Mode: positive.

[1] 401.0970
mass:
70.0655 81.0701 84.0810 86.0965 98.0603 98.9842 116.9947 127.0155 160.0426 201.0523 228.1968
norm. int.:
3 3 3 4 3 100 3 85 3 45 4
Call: Best ion formula, uncertain: C10H27O12P2+. It comes off at 9.2 min.
Ranked candidates for C5H13O6P [2M+H]+: 2,3-dihydroxypropyl ethyl hydrogen phosphate, CCOP(=O)(O)OCC(O)CO 0.30; 1,3-dihydroxypropan-2-yl ethyl hydrogen phosphate, CCOP(=O)(O)OC(CO)CO 0.19; other 0.51
Annotated peaks: 98.9842 H4O4P+; 127.0155 C2H8O4P+; 201.0523 C5H14O6P+

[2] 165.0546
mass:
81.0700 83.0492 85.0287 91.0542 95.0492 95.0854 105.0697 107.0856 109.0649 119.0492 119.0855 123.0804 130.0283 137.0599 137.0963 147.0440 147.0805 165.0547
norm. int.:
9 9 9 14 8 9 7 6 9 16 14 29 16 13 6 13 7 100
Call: Composition C9H9O3+; not identified further. It comes off at 9.2 min.
Annotated peaks: 81.0700 C6H9+ (C3O3 lost); 83.0492 C5H7O+ (C4H2O2 lost); 85.0287 C4H5O2+ (C5H4O lost); 91.0542 C7H7+ (C2H2O3 lost); 95.0492 C6H7O+ (C3H2O2 lost); 109.0649 C7H9O+ (C2O2 lost); 119.0492 C8H7O+ (CH2O2 lost); 137.0599 C8H9O2+ (CO lost); 147.0440 C9H7O2+ (H2O lost); 165.0547 precursor

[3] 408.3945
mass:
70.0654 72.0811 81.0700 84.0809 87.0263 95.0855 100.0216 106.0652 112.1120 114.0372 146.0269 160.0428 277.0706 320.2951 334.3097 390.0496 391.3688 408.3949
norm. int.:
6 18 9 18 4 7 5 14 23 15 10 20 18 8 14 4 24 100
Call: Probably FA 18:2 amide of spermidine, C25H49N3O, as [M+H]+. It comes off at 9.3 min.
Annotated peaks: 70.0654 C4H8N+; 72.0811 C4H10N+; 81.0700 C6H9+; 84.0809 C5H10N+; 95.0855 C7H11+; 106.0652 C7H8N+; 112.1120 C7H14N+; 320.2951 C21H38NO+ (C4H12N2 lost); 334.3097 C22H40NO+ (C3H10N2 lost); 391.3688 C25H47N2O+ (NH3 lost); 408.3949 precursor

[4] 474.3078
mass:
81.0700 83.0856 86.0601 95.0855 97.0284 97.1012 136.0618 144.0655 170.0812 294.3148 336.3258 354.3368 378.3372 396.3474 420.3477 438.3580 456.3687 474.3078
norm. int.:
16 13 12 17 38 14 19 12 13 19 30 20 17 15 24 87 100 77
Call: Small ions: 170.0812 C8H12NO3+, 144.0655 C6H10NO3+, 136.0618 C5H6N5+, 97.1012 C7H13+, 97.0284 C5H5O2+, 95.0855 C7H11+, 86.0601 C4H8NO+, 83.0856 C6H11+, 81.0700 C6H9+. No formula scored well. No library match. It comes off at 9.3 min.

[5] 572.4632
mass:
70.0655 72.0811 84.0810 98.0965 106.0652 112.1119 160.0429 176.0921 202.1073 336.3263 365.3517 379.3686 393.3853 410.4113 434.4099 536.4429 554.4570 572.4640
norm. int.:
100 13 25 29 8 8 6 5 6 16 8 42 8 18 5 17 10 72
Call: Precursor loses 2 H2O to 536.4429, C6H10O5 to 410.4113. Small ions: 112.1119 C7H14N+, 106.0652 C7H8N+, 98.0965 C6H12N+, 84.0810 C5H10N+, 72.0811 C4H10N+, 70.0655 C4H8N+. Ranked ion formulas (unconfirmed): C31H62N3O6+ (92% of fragment height). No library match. It comes off at 9.4 min.

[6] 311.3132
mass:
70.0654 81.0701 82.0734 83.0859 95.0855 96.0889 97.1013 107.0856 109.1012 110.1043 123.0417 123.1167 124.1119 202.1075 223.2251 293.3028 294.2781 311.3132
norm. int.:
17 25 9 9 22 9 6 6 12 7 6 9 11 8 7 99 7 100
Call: Composition C20H40NO+; not identified further. The selected precursor is its M+1 isotope peak. It comes off at 9.4 min.

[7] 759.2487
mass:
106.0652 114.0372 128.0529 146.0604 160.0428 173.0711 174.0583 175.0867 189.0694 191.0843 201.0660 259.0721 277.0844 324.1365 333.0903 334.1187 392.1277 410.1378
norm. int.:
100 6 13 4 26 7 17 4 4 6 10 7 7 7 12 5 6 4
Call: C34H43N6O10S2+; most likely C34H42N6O10S2 as [M+H]+. No structure assigned. Likely class: Carboxylic acids and derivatives. It comes off at 9.6 min.
Annotated peaks: 106.0652 C7H8N+; 114.0372 C5H8NS+; 128.0529 C6H10NS+; 146.0604 C9H8NO+; 160.0428 C6H10NO2S+; 173.0711 C10H9N2O+; 174.0583 C7H12NO2S+; 191.0843 C7H15N2O2S+

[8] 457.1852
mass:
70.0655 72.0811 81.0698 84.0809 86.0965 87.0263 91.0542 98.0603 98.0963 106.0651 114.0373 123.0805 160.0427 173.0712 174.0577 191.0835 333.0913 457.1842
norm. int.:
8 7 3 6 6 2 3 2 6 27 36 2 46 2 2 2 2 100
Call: Best ion formula, uncertain: C21H30KN4O5+. This ion alone may not settle the call. It comes off at 9.6 min.

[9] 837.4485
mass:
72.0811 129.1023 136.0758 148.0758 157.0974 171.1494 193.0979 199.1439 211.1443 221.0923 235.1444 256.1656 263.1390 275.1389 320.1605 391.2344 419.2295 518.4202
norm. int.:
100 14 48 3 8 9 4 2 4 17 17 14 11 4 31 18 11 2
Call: Best ion formula, uncertain: C42H61N8O10+. This ion alone may not settle the call. It comes off at 9.6 min.
Annotated peaks: 72.0811 C4H10N+; 129.1023 C6H13N2O+; 136.0758 C8H10NO+; 157.0974 C7H13N2O2+; 171.1494 C9H19N2O+; 211.1443 C11H19N2O2+; 221.0923 C11H13N2O3+; 235.1444 C13H19N2O2+; 256.1656 C12H22N3O3+; 263.1390 C14H19N2O3+; 275.1389 C15H19N2O3+; 320.1605 C16H22N3O4+

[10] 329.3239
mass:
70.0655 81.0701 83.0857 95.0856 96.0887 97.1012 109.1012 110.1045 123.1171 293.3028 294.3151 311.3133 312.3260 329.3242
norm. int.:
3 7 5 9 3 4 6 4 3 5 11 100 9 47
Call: Precursor loses H2O to 311.3133. Small ions: 109.1012 C8H13+, 95.0856 C7H11+, 81.0701 C6H9+. No formula scored well. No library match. It comes off at 9.6 min.

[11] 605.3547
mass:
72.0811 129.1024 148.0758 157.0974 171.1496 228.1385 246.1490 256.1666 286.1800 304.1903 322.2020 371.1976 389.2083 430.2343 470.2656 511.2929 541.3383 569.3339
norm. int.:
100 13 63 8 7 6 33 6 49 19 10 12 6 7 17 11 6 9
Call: C31H49N4O8+; most likely C31H48N4O8 as [M+H]+. No structure assigned. It comes off at 9.6 min.
Annotated peaks: 72.0811 C4H10N+; 129.1024 C6H13N2O+; 148.0758 C9H10NO+; 157.0974 C7H13N2O2+; 171.1496 C9H19N2O+; 228.1385 C15H18NO+; 246.1490 C15H20NO2+; 286.1800 C18H24NO2+; 304.1903 C18H26NO3+; 322.2020 C18H28NO4+; 371.1976 C21H27N2O4+; 389.2083 C21H29N2O5+; 430.2343 C23H32N3O5+; 470.2656 C26H36N3O5+; 541.3383 C30H45N4O5+ (CH2O2 + H2O lost); 569.3339 C31H45N4O6+ (2 H2O lost)

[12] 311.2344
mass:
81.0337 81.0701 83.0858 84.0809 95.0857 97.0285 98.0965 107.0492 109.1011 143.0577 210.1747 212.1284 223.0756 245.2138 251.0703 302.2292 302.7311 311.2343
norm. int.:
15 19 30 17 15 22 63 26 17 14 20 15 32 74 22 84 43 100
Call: Small ions: 109.1011 C8H13+, 107.0492 C7H7O+, 98.0965 C6H12N+, 97.0285 C5H5O2+, 95.0857 C7H11+, 84.0809 C5H10N+, 83.0858 C6H11+, 81.0701 C6H9+, 81.0337 C5H5O+. No formula scored well. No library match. It comes off at 9.6 min.

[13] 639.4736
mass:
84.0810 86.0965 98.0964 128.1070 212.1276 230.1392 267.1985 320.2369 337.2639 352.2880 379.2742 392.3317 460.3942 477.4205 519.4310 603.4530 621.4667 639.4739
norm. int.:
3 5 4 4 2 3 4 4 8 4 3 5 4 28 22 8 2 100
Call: Precursor loses 2 H2O to 603.4530, C6H10O5 to 477.4205. Ranked ion formulas (unconfirmed): C39H63N2O5+ (97% of fragment height). Top candidate: [M+H]+ of C39H62N2O5. Under C39H63N2O5+: assigned ions: 603.4530 C39H59N2O3+, 519.4310 C35H55N2O+, 477.4205 C33H53N2+, 460.3942 C33H50N+, 392.3317 C28H42N+, 379.2742 C25H35N2O+, 337.2639 C23H33N2+, 320.2369 C23H30N+, 230.1392 C11H20NO4+, 212.1276 C11H18NO3+, 128.1070 C7H14NO+, 98.0964 C6H12N+, 86.0965 C5H12N+, 84.0810 C5H10N+. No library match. It comes off at 9.6 min.

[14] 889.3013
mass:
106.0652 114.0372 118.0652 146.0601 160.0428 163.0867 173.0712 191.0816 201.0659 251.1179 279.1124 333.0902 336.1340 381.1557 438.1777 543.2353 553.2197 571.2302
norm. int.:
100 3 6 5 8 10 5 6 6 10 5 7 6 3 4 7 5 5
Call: Small ions: 118.0652 C8H8N+, 106.0652 C7H8N+. No formula scored well. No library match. It comes off at 9.7 min.

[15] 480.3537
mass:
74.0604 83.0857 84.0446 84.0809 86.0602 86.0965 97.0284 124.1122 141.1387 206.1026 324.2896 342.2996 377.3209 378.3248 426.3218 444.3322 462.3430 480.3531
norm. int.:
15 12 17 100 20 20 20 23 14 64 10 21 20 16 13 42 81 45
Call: C24H50NO8+; most likely C24H49NO8 as [M+H]+. No structure assigned. A better scan would help confirm this. It comes off at 9.7 min.
Annotated peaks: 74.0604 C3H8NO+; 83.0857 C6H11+; 84.0446 C4H6NO+; 84.0809 C5H10N+; 86.0602 C4H8NO+; 86.0965 C5H12N+; 97.0284 C5H5O2+; 124.1122 C8H14N+; 206.1026 C8H16NO5+; 342.2996 C20H40NO3+; 426.3218 C24H44NO5+ (3 H2O lost); 444.3322 C24H46NO6+ (2 H2O lost); 462.3430 C24H48NO7+ (H2O lost); 480.3531 precursor

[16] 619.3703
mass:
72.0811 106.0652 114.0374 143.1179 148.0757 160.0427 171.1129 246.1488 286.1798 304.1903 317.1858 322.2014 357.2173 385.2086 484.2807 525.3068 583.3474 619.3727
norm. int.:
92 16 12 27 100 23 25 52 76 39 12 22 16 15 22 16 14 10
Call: Small ions: 171.1129 C8H15N2O2+, 143.1179 C7H15N2O+, 106.0652 C7H8N+, 72.0811 C4H10N+. Ranked ion formulas (unconfirmed): C32H51N4O8+ (92% of fragment height). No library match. It comes off at 9.8 min.

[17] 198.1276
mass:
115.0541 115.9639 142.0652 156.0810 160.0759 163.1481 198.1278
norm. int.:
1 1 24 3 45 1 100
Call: Composition C14H16N+; not identified further. It comes off at 9.8 min.

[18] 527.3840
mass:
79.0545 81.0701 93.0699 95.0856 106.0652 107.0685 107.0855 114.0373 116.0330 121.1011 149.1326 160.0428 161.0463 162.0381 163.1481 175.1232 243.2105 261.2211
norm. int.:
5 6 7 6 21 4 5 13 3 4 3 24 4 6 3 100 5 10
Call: Small ions: 106.0652 C7H8N+, 95.0856 C7H11+, 93.0699 C7H9+, 81.0701 C6H9+. No formula scored well. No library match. It comes off at 9.8 min.

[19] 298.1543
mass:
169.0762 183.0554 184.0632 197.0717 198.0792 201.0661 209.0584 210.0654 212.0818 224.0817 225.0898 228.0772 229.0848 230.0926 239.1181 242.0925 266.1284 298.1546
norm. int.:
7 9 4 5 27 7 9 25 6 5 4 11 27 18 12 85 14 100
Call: Reads as metal adduct ion. It comes off at 9.9 min.

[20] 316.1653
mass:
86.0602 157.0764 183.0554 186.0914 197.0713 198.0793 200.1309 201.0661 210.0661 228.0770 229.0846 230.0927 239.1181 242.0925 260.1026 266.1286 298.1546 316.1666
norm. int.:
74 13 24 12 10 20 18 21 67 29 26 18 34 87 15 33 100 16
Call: Reads as calcium adduct ion (CaC11H29N2O4Na+). It comes off at 10.0 min.

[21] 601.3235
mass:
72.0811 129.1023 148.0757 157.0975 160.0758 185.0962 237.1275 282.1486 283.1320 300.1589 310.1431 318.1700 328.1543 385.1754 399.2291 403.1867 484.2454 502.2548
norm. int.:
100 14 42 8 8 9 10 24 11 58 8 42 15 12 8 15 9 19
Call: Small ions: 157.0975 C7H13N2O2+, 129.1023 C6H13N2O+, 72.0811 C4H10N+. Ranked ion formulas (unconfirmed): C31H45N4O8+ (100% of fragment height). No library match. It comes off at 10.0 min.

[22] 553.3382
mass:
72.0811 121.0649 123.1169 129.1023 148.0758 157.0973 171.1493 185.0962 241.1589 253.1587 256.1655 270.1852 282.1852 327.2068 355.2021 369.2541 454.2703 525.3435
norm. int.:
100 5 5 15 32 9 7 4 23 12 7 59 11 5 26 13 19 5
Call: Small ions: 171.1493 C9H19N2O+, 157.0973 C7H13N2O2+, 129.1023 C6H13N2O+, 123.1169 C9H15+, 121.0649 C8H9O+, 72.0811 C4H10N+. Ranked ion formulas (unconfirmed): C31H45N4O5+ (100% of fragment height). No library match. It comes off at 10.0 min.

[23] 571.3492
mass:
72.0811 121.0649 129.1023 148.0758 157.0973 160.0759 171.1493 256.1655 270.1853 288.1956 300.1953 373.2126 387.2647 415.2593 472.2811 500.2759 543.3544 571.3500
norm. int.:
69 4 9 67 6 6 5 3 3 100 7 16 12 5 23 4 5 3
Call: Small ions: 171.1493 C9H19N2O+, 157.0973 C7H13N2O2+, 129.1023 C6H13N2O+, 72.0811 C4H10N+. Ranked ion formulas (unconfirmed): C31H47N4O6+ (100% of fragment height). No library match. It comes off at 10.0 min.

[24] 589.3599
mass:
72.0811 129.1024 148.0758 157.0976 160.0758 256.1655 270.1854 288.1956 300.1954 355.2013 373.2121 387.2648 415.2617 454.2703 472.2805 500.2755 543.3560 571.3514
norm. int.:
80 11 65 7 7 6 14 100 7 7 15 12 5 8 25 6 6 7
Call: Ranked ion formulas (unconfirmed): C31H49N4O7+ (100% of fragment height). Top candidate: [M+H]+ of C31H48N4O7. Under C31H49N4O7+: fragment formulas: 571.3514 C31H47N4O6+, 543.3560 C30H47N4O5+, 500.2755 C27H38N3O6+, 472.2805 C26H38N3O5+, 454.2703 C26H36N3O4+, 415.2617 C29H35O2+, 387.2648 C23H35N2O3+, 373.2121 C21H29N2O4+, 355.2013 C21H27N2O3+, 300.1954 C19H26NO2+, 288.1956 C18H26NO2+, 270.1854 C18H24NO+, 256.1655 C12H22N3O3+, 160.0758 C10H10NO+, 157.0976 C7H13N2O2+, 148.0758 C9H10NO+, 129.1024 C6H13N2O+, 72.0811 C4H10N+. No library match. It comes off at 10.1 min.

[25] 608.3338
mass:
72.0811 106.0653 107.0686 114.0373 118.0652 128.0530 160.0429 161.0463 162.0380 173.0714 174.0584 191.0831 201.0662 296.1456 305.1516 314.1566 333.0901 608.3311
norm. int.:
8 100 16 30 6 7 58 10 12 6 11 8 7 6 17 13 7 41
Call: Small ions: 118.0652 C8H8N+, 106.0653 C7H8N+, 72.0811 C4H10N+. No formula scored well. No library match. It comes off at 10.1 min.

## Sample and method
Source: Penicillium
Acquired on: Q Exactive
Preparation in this study: Extraction with methanol-water (1:1), amitriptyline internal standard, Scherzo column, Q Exactive, positive electrospray ionization.
Material: fungal Mycelia
Method: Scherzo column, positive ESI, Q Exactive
Extract: methanol-water (1:1)
Time: 1 month
Study: Tomato Endophyte Positive Mode
MassIVE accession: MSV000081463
